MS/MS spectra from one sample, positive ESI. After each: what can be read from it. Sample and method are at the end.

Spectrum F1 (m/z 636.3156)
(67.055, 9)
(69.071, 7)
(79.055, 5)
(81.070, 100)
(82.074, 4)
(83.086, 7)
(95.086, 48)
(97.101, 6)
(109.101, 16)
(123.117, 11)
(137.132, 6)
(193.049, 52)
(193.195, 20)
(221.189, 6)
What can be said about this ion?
Fragments with one fitting formula: 137.132 C10H17+, 123.117 C9H15+, 109.101 C8H13+, 97.101 C7H13+, 95.086 C7H11+. Formula: undetermined. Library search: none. Eluted at 54.2 min.

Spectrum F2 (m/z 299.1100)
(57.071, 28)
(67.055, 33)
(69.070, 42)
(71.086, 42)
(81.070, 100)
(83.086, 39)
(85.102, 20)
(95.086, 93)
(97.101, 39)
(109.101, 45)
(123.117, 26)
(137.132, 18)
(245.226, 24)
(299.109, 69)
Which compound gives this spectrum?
Fragments with one fitting formula: 109.101 C8H13+, 97.101 C7H13+, 95.086 C7H11+. Formula: undetermined. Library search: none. Eluted at 54.2 min.

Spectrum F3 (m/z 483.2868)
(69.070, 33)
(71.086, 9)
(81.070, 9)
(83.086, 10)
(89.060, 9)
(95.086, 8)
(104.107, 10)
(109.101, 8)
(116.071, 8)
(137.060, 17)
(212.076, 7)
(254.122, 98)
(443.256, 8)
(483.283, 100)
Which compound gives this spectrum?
Fragments with one fitting formula: 137.060 C8H9O2+, 116.071 C5H10NO2+, 109.101 C8H13+, 104.107 C5H14NO+, 89.060 C4H9O2+. Formula: undetermined. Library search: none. Eluted at 54.2 min.

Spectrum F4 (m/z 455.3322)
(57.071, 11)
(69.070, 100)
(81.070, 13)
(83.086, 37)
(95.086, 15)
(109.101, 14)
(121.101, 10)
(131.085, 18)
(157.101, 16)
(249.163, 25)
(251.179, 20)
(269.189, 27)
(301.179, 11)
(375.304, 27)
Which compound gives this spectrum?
Fragments with one fitting formula: 157.101 C12H13+, 131.085 C10H11+, 109.101 C8H13+, 95.086 C7H11+. Formula: undetermined. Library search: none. Eluted at 54.2 min.

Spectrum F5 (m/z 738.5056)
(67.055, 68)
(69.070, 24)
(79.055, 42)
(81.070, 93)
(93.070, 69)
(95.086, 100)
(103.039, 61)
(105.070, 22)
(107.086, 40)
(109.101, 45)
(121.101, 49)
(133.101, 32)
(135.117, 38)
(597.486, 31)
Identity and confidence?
Fragments with one fitting formula: 135.117 C10H15+, 133.101 C10H13+, 109.101 C8H13+, 107.086 C8H11+, 105.070 C8H9+, 103.039 C4H7O3+, 95.086 C7H11+, 93.070 C7H9+. Formula: undetermined. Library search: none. Eluted at 54.2 min.

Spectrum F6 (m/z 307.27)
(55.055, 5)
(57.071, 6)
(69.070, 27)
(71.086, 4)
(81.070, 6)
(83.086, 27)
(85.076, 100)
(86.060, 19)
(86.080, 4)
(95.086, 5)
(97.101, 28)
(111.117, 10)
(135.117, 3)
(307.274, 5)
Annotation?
Fragments with one fitting formula: 97.101 C7H13+. Formula: undetermined. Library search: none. Eluted at 54.2 min.

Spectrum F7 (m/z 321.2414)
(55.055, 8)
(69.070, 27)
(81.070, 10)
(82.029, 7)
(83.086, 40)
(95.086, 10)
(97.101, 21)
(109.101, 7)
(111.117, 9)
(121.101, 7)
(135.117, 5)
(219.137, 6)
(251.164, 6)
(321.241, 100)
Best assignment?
Fragments with one fitting formula: 135.117 C10H15+, 111.117 C8H15+, 109.101 C8H13+, 97.101 C7H13+, 95.086 C7H11+. Formula: undetermined. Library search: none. Eluted at 54.2 min.

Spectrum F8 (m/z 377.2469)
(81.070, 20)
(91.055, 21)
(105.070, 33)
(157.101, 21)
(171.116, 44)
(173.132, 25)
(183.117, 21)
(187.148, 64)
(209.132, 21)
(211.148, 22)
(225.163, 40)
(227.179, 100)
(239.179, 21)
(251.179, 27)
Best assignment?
Fragments with one fitting formula: 173.132 C13H17+, 171.116 C13H15+, 157.101 C12H13+, 105.070 C8H9+. Formula: undetermined. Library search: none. Eluted at 54.2 min.

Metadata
Species: Aspergillus wentii
Instrument: Q Exactive
Data set: FAC-MS A terreus
Accession: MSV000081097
